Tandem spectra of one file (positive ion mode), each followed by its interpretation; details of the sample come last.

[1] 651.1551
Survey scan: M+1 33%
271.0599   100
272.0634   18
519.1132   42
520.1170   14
C29H31O17+; most likely C29H30O17 as [M+H]+. No structure assigned. RT = 48.1 min Collision energy 35.
Peak assignments: 271.0599 = C15H11O5+; 519.1132 = C24H23O13+

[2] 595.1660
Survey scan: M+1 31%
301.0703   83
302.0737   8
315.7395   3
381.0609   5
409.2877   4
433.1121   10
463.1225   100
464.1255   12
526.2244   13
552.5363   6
Tentative composition C27H31O15+. This scan alone may not settle the call. RT = 47.4 min Collision energy 35.
Peak assignments: 301.0703 = C16H13O6+; 433.1121 = C21H21O10+; 463.1225 = C22H23O11+
Structure candidates, most likely first: Cyanidin-3-O-rutinoside, CC1OC(OCC2OC(Oc3cc4c(O)cc(O)cc4[o+]c3-c3ccc(O)c(O)c3)C(O)C(O)C2O)C(O)C(O)C1O as [M]+ 0.13; CC1OC(OCC2OC(Oc3c(-c4ccc(O)c(O)c4)oc4cc(O)cc(O)c4c3=O)CC(O)C2O)C(O)C(O)C1O as [M+H]+ 0.03; kaempferol-3-O-rutinoside, CC1OC(OCC2OC(Oc3c(-c4ccc(O)cc4)oc4cc(O)cc(O)c4c3=O)C(O)C(O)C2O)C(O)C(O)C1O as [M+H]+ 0.03; CC1OC(OCC2OC(Oc3c(-c4ccc(O)c(O)c4)oc4cc(O)cc(O)c4c3=O)C(O)C(O)C2O)C(O)CC1O as [M+H]+ 0.03; not listed 0.78

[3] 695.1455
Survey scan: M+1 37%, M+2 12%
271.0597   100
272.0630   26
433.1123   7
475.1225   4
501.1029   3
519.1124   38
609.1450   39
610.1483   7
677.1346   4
Tentatively Apigenin 7-glucuronide-4'-(6''-malonylglucoside), O=C(O)CC(=O)OCC1OC(Oc2ccc(-c3cc(=O)c4c(O)cc(OC5OC(C(=O)O)C(O)C(O)C5O)cc4o3)cc2)C(O)C(O)C1O or a related isomer (C30H30O19, [M+H]+). RT = 45.5 min Collision energy 35.
Peak assignments: 271.0597 = C15H11O5+; 433.1123 = C21H21O10+; 475.1225 = C23H23O11+; 519.1124 = C24H23O13+; 609.1450 = C27H29O16+ (C3H2O3 lost)

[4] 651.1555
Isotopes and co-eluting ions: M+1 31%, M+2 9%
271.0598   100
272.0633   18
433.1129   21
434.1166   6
Tentative composition C29H31O17+. RT = 47.6 min Collision energy 35.
Peak assignments: 271.0598 = C15H11O5+; 433.1129 = C21H21O10+
Structure candidates, most likely first: Apigenin 7-O-(6''-malonyl-apiosyl-glucoside), O=C(O)CC(=O)OCC1OC(OCC2OC(Oc3cc(O)c4c(=O)cc(-c5ccc(O)cc5)oc4c3)C(O)C(O)C2O)C(O)C1O as [M+H]+ 0.16; O=C(O)CC(=O)OCC1OC(Oc2cc3c(O)cc(O)cc3[o+]c2-c2ccc(O)cc2)C(OC2OCC(O)C(O)C2O)C(O)C1O as [M]+ 0.05; Malonylapiin, O=C(O)CC(=O)OCC1OC(Oc2cc(O)c3c(=O)cc(-c4ccc(O)cc4)oc3c2)C(OC2OCC(O)(CO)C2O)C(O)C1O as [M+H]+ 0.04; not listed 0.75

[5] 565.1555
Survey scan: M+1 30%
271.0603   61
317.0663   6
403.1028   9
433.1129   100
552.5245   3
Tentatively Ambocin, O=c1c(-c2ccc(O)cc2)coc2cc(OC3OC(COC4OCC(O)(CO)C4O)C(O)C(O)C3O)cc(O)c12 or a related isomer (C26H28O14, [M+H]+). RT = 47.7 min Collision energy 35.
Peak assignments: 271.0603 = C15H11O5+; 317.0663 = C16H13O7+; 403.1028 = C20H19O9+; 433.1129 = C21H21O10+

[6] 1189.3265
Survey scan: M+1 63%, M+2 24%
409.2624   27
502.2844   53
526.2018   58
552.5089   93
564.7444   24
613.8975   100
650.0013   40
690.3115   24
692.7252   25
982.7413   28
Tentative composition C54H61O30+. This scan alone may not settle the call. Some main peaks are unassigned, so the spectrum may be mixed. RT = 46.8 min Collision energy 35.

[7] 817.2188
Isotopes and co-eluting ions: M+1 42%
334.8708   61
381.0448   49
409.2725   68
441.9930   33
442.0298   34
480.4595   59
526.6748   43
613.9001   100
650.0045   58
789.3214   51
Tentative composition C38H41O20+. Some main peaks are unassigned, so the spectrum may be mixed. RT = 45.5 min Collision energy 35.

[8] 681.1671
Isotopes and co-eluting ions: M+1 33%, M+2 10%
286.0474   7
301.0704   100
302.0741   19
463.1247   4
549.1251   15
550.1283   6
C30H33O18+; most likely C30H32O18 as [M+H]+. No structure assigned. RT = 48.8 min Collision energy 35.
Peak assignments: 301.0704 = C16H13O6+; 463.1247 = C22H23O11+; 549.1251 = C25H25O14+

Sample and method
Listed for the study as a whole: Petroselinum crispum, blank sample
Instrument: LTQ-FT (Thermo Fisher Scientific)
Sample: treatment: greenhouse grown; organism: Petroselinum crispum; tissue: shoot
Title: LC-MS analysis of parsley
